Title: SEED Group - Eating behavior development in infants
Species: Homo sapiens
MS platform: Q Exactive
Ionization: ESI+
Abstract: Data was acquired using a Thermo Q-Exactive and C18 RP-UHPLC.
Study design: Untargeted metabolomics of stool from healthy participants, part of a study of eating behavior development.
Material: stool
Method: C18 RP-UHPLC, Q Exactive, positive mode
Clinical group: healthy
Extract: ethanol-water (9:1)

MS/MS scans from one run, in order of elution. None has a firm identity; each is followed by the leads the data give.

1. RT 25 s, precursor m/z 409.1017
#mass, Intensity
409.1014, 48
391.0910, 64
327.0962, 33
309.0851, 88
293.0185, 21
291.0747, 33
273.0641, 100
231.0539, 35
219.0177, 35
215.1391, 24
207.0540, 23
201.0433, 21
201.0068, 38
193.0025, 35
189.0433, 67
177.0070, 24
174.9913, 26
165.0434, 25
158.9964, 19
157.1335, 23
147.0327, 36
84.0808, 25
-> Precursor loses H2O to 391.0910. Low-mass fragments fit 157.1335 C8H17N2O+, 84.0808 C5H10N+. Formula candidates: C13H21N4O9S+ (score 0.50, explains 100%). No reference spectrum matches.

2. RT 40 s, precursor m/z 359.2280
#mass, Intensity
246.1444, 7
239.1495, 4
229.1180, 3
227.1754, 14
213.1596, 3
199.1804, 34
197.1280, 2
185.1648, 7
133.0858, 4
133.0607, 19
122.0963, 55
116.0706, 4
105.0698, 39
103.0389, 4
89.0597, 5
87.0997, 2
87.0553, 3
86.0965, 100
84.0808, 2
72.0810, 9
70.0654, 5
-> [M+H]+ of C16H30N4O5; a weak lead is Ile-Leu-Asn, CCC(C)C(N)C(=O)NC(CC(C)C)C(=O)NC(CC(N)=O)C(=O)O or something close to it. Likely class: Polypeptides.
Possible structures for C16H30N4O5 [M+H]+ (probability): Ile-Leu-Asn, CCC(C)C(N)C(=O)NC(CC(C)C)C(=O)NC(CC(N)=O)C(=O)O (10%) | Leu-Leu-Asn, CC(C)CC(N)C(=O)NC(CC(C)C)C(=O)NC(CC(N)=O)C(=O)O (6%) | Leu-Ile-Asn, CCC(C)C(NC(=O)C(N)CC(C)C)C(=O)NC(CC(N)=O)C(=O)O (5%) | Ile-Ile-Asn, CCC(C)C(N)C(=O)NC(C(=O)NC(CC(N)=O)C(=O)O)C(C)CC (5%) | something else (74%)
Peak formulas, by exact mass: 70.0654: C4H8N+ | 72.0810: C4H10N+ | 86.0965: C5H12N+ | 89.0597: C4H9O2+ | 105.0698: C8H9+ | 116.0706: C5H10NO2+ | 122.0963: C8H12N+ | 133.0607: C4H9N2O3+ | 185.1648: C10H21N2O+ | 199.1804: C11H23N2O+ | 227.1754: C12H23N2O2+ | 246.1444: C10H20N3O4+

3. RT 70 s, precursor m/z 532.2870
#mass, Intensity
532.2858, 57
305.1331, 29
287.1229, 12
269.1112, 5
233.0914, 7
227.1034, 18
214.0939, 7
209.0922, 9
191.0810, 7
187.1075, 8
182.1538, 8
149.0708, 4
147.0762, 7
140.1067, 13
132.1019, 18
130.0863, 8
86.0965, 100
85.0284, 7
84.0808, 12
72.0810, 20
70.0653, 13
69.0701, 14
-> Low-mass fragments fit 147.0762 C5H11N2O3+, 132.1019 C6H14NO2+, 130.0863 C6H12NO2+, 86.0965 C5H12N+, 85.0284 C4H5O2+, 84.0808 C5H10N+, 72.0810 C4H10N+, 70.0653 C4H8N+, 69.0701 C5H9+. Formula: undetermined. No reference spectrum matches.

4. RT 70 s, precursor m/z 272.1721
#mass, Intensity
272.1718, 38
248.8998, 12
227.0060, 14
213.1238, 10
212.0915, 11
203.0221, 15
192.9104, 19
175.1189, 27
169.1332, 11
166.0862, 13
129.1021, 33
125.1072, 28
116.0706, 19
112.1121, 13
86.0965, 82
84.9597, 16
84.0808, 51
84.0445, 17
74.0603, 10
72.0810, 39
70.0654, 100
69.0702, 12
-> Best ion formula, uncertain: C11H22N5O3+. Another ion of the same compound would help confirm this.
Peak formulas, by exact mass: 69.0702: C5H9+ | 70.0654: C4H8N+ | 72.0810: C4H10N+ | 74.0603: C3H8NO+ | 84.0445: C4H6NO+ | 84.0808: C5H10N+ | 86.0965: C5H12N+ | 112.1121: C7H14N+ | 116.0706: C5H10NO2+ | 125.1072: C7H13N2+ | 129.1021: C6H13N2O+ | 166.0862: C9H12NO2+ | 169.1332: C9H17N2O+ | 175.1189: C6H15N4O2+ | 213.1238: C10H17N2O3+ | 272.1718: C11H22N5O3+ precursor

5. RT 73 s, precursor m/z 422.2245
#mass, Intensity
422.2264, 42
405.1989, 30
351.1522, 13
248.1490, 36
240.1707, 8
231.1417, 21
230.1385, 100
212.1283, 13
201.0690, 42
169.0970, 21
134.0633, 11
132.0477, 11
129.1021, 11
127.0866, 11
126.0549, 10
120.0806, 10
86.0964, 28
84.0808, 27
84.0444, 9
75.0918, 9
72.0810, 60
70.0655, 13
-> Precursor loses NH3 to 405.1989. Low-mass fragments fit 169.0970 C8H13N2O2+, 129.1021 C6H13N2O+, 127.0866 C6H11N2O+, 126.0549 C6H8NO2+, 120.0806 C8H10N+, 86.0964 C5H12N+, 84.0808 C5H10N+, 84.0444 C4H6NO+, 75.0918 C3H11N2+, 72.0810 C4H10N+, 70.0655 C4H8N+. Formula candidates: C19H33N3NaO6+ (score 0.16, explains 88%). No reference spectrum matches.

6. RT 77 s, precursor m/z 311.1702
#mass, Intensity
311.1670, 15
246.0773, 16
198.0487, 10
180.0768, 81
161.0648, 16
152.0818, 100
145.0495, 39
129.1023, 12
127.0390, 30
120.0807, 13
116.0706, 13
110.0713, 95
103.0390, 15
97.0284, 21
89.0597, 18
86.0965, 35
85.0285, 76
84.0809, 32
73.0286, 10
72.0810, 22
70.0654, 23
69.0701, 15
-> Low-mass fragments fit 152.0818 C7H10N3O+, 129.1023 C6H13N2O+, 120.0807 C8H10N+, 116.0706 C5H10NO2+, 110.0713 C5H8N3+, 103.0390 C4H7O3+, 97.0284 C5H5O2+, 89.0597 C4H9O2+, 86.0965 C5H12N+, 85.0285 C4H5O2+, 84.0809 C5H10N+, 73.0286 C3H5O2+, 72.0810 C4H10N+, 70.0654 C4H8N+, 69.0701 C5H9+. Formula candidates: C14H23N4O4+ (score 0.15, explains 93%). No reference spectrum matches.

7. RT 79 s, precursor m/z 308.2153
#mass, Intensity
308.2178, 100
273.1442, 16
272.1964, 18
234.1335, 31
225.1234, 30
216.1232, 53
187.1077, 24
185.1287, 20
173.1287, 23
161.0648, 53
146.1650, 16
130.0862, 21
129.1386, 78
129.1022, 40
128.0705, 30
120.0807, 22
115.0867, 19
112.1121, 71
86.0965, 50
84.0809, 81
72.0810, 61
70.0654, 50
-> Low-mass fragments fit 146.1650 C7H20N3+, 129.1386 C7H17N2+, 120.0807 C8H10N+, 112.1121 C7H14N+, 86.0965 C5H12N+, 84.0809 C5H10N+, 72.0810 C4H10N+, 70.0654 C4H8N+. Formula candidates: C17H30N3S+ (score 0.24, explains 47%). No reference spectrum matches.

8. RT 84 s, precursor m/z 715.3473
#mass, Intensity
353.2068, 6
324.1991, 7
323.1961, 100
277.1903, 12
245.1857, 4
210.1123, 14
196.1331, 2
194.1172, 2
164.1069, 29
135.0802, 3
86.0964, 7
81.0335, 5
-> Low-mass fragments fit 164.1069 C10H14NO+, 86.0964 C5H12N+, 81.0335 C5H5O+. Formula: undetermined. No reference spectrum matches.

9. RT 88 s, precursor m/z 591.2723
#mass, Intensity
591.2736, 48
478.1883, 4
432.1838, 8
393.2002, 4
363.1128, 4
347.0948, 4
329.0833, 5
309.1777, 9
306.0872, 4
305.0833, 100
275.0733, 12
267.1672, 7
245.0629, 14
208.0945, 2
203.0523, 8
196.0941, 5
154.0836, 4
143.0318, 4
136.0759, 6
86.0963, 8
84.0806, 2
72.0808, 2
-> Best ion formula, uncertain: C24H44N2NaO13+.

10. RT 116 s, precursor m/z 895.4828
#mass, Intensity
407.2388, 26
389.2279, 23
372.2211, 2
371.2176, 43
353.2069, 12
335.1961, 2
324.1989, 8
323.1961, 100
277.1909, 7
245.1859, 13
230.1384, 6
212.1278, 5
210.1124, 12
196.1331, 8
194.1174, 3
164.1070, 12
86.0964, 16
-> Low-mass fragments fit 164.1070 C10H14NO+, 86.0964 C5H12N+. Formula: undetermined. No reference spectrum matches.

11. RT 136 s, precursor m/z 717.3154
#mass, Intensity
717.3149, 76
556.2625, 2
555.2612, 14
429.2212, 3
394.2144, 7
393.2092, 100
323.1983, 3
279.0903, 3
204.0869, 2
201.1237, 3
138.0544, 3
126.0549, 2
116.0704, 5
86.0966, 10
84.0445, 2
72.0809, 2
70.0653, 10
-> Precursor loses C6H10O5 to 555.2612, C12H20O10 to 393.2092. Low-mass fragments fit 116.0704 C5H10NO2+, 86.0966 C5H12N+, 70.0653 C4H8N+. Formula: undetermined. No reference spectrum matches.

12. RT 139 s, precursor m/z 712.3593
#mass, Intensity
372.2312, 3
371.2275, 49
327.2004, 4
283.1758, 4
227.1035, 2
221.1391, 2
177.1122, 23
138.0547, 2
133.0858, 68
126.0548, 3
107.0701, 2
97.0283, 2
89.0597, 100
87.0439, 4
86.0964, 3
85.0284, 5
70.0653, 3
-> Low-mass fragments fit 89.0597 C4H9O2+, 85.0284 C4H5O2+. Formula: undetermined. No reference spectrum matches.

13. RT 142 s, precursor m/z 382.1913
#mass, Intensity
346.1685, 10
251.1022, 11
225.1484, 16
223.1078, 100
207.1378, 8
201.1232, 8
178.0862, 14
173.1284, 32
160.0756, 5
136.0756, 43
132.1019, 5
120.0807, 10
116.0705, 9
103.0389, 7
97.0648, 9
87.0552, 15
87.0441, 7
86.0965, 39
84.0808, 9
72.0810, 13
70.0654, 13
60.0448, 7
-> Low-mass fragments fit 173.1284 C8H17N2O2+, 136.0756 C8H10NO+, 132.1019 C6H14NO2+, 120.0807 C8H10N+, 116.0705 C5H10NO2+, 103.0389 C4H7O3+, 97.0648 C6H9O+, 87.0552 C3H7N2O+, 87.0441 C4H7O2+, 86.0965 C5H12N+, 84.0808 C5H10N+, 72.0810 C4H10N+, 70.0654 C4H8N+, 60.0448 C2H6NO+. Formula: undetermined. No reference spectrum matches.

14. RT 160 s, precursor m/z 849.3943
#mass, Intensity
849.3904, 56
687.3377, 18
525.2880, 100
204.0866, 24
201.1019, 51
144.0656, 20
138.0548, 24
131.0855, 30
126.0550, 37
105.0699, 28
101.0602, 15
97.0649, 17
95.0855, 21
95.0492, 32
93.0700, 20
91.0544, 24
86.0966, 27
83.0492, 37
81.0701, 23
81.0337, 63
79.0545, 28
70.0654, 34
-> Precursor loses C12H20O10 to 525.2880. Low-mass fragments fit 144.0656 C6H10NO3+, 138.0548 C7H8NO2+, 131.0855 C10H11+, 126.0550 C6H8NO2+, 105.0699 C8H9+, 101.0602 C5H9O2+, 97.0649 C6H9O+, 95.0855 C7H11+, 95.0492 C6H7O+, 93.0700 C7H9+, 91.0544 C7H7+, 86.0966 C5H12N+, 83.0492 C5H7O+, 81.0701 C6H9+, 81.0337 C5H5O+, 79.0545 C6H7+, 70.0654 C4H8N+. Formula: undetermined. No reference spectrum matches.

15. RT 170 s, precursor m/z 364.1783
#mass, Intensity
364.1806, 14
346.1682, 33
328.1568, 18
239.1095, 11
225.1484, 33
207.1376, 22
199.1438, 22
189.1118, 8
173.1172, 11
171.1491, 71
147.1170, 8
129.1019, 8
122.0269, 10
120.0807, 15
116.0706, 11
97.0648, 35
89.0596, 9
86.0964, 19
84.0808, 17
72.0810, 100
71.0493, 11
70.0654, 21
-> Likely formula C16H29NO6S ([M+H]+, ion C16H30NO6S+). This scan alone may not settle the call.
Peak formulas, by exact mass: 70.0654: C4H8N+ | 71.0493: C4H7O+ | 72.0810: C4H10N+ | 84.0808: C5H10N+ | 86.0964: C5H12N+ | 89.0596: C4H9O2+ | 97.0648: C6H9O+ | 116.0706: C5H10NO2+ | 120.0807: C8H10N+ | 122.0269: C3H8NO2S+ | 147.1170: C11H15+ | 173.1172: C9H17O3+ | 189.1118: C9H17O4+ | 207.1376: C13H19O2+ | 225.1484: C13H21O3+ | 239.1095: C13H19O2S+ | 328.1568: C16H26NO4S+ | 346.1682: C16H28NO5S+ | 364.1806: C16H30NO6S+ precursor

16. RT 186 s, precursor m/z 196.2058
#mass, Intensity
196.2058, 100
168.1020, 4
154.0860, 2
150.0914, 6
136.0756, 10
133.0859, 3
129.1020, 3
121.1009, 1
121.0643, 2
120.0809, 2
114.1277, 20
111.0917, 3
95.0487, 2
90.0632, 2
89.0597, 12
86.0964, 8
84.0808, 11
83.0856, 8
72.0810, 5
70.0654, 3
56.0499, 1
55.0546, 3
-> Likely formula C13H25N ([M+H]+, ion C13H26N+).
Possible structures for C13H25N [M+H]+ (probability): N,N-Dicyclohexylmethylamine, CN(C1CCCCC1)C1CCCCC1 (22%) | something else (78%)
Peak formulas, by exact mass: 55.0546: C4H7+ | 56.0499: C3H6N+ | 70.0654: C4H8N+ | 72.0810: C4H10N+ | 83.0856: C6H11+ | 84.0808: C5H10N+ | 86.0964: C5H12N+ | 114.1277: C7H16N+ | 196.2058: C13H26N+ precursor

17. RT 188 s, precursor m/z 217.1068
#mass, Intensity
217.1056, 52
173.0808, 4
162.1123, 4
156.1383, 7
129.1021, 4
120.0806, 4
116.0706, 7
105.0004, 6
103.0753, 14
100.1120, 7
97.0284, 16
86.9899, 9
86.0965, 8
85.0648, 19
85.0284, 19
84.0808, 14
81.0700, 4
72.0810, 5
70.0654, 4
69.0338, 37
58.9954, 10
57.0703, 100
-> Precursor loses C5H8O4 to 85.0648. Low-mass fragments fit 103.0753 C5H11O2+, 97.0284 C5H5O2+, 86.0965 C5H12N+, 85.0648 C5H9O+, 85.0284 C4H5O2+, 84.0808 C5H10N+, 72.0810 C4H10N+, 69.0338 C4H5O+, 57.0703 C4H9+. Formula: undetermined. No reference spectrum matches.

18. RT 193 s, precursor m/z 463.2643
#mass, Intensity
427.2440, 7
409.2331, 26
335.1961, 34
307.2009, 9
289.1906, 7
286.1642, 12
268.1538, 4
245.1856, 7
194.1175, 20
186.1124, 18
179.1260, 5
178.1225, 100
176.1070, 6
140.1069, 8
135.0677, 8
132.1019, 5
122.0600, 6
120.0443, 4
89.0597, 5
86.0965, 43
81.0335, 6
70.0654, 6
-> Precursor loses 3 H2O to 409.2331. Formula candidates: C21H39N2O9+ (score 0.74, explains 89%). If C21H39N2O9+: assigned ions: 427.2440 C21H35N2O7+, 409.2331 C21H33N2O6+, 335.1961 C18H27N2O4+, 286.1642 C14H24NO5+, 245.1856 C12H25N2O3+, 194.1175 C11H16NO2+, 186.1124 C9H16NO3+, 178.1225 C11H16NO+, 176.1070 C11H14NO+, 140.1069 C8H14NO+, 132.1019 C6H14NO2+, 122.0600 C7H8NO+, 120.0443 C7H6NO+, 89.0597 C4H9O2+, 86.0965 C5H12N+, 81.0335 C5H5O+, 70.0654 C4H8N+. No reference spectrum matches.

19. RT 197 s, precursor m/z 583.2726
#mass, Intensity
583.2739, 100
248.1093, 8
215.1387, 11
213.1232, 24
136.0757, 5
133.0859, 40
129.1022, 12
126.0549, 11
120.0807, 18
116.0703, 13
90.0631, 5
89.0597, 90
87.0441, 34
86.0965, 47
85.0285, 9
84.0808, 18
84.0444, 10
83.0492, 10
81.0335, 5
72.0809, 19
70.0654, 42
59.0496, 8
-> Low-mass fragments fit 136.0757 C8H10NO+, 129.1022 C6H13N2O+, 126.0549 C6H8NO2+, 120.0807 C8H10N+, 116.0703 C5H10NO2+, 89.0597 C4H9O2+, 87.0441 C4H7O2+, 86.0965 C5H12N+, 85.0285 C4H5O2+, 84.0808 C5H10N+, 84.0444 C4H6NO+, 83.0492 C5H7O+, 81.0335 C5H5O+, 72.0809 C4H10N+, 70.0654 C4H8N+, 59.0496 C3H7O+. Formula: undetermined. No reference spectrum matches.

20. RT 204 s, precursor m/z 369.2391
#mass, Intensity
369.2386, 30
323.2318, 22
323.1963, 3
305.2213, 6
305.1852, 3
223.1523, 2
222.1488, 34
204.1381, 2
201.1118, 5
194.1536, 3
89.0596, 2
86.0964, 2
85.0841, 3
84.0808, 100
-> Formula candidates: C19H33N2O5+ (score 0.83, explains 91%). The first would be C19H32N2O5 as [M+H]+. If C19H33N2O5+: main product ions: 323.2318 C18H31N2O3+, 305.2213 C18H29N2O2+, 222.1488 C13H20NO2+, 201.1118 C10H17O4+, 84.0808 C5H10N+. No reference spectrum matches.

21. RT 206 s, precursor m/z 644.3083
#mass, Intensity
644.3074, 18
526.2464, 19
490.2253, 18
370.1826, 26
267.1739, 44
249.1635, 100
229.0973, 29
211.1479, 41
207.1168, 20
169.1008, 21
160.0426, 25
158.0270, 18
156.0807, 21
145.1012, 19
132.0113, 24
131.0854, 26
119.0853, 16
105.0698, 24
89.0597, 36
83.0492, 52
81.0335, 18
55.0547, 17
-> Low-mass fragments fit 169.1008 C13H13+, 156.0807 C11H10N+, 145.1012 C11H13+, 131.0854 C10H11+, 119.0853 C9H11+, 105.0698 C8H9+, 89.0597 C4H9O2+, 83.0492 C5H7O+, 81.0335 C5H5O+, 55.0547 C4H7+. Formula: undetermined. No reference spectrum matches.

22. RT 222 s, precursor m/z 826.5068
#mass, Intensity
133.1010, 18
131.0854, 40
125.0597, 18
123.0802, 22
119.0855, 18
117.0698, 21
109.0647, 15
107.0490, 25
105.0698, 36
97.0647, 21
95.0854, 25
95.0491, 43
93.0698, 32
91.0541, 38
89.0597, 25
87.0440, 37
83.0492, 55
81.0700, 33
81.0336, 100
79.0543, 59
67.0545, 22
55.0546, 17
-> Low-mass fragments fit 131.0854 C10H11+, 125.0597 C7H9O2+, 119.0855 C9H11+, 117.0698 C9H9+, 109.0647 C7H9O+, 107.0490 C7H7O+, 105.0698 C8H9+, 97.0647 C6H9O+, 95.0854 C7H11+, 95.0491 C6H7O+, 93.0698 C7H9+, 91.0541 C7H7+, 89.0597 C4H9O2+, 87.0440 C4H7O2+, 83.0492 C5H7O+, 81.0700 C6H9+, 81.0336 C5H5O+, 79.0543 C6H7+, 67.0545 C5H7+, 55.0546 C4H7+. Formula: undetermined. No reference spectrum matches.
